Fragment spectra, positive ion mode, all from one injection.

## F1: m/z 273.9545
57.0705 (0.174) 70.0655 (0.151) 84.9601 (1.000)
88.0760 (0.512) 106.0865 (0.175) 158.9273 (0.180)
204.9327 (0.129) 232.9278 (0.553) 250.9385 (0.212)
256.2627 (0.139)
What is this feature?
Reads as inorganic or metal-containing ion. A better scan would help confirm this. RT = 5.1 min

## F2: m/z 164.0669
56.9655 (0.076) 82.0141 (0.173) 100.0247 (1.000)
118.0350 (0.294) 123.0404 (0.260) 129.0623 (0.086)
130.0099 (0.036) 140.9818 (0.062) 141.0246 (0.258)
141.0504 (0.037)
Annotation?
Likely magnesium adduct ion: MgC6H10N3O+. RT = 5.1 min

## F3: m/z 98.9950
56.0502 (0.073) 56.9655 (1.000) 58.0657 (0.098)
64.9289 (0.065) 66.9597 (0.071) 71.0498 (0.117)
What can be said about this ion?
Reads as inorganic or metal-containing ion. A better scan would help confirm this. RT = 5.1 min

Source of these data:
MS platform: Q Exactive Plus
Run details: material: backyard soil; state: OK; method: C18 reverse phase, positive mode, Q Exactive Plus; setting: city: Binger; extract: methanol/dichloromethane/ethyl acetate/acetonitrile 1:1:1:1
Data set: Universtiy of Oklahoma USA soils 2019
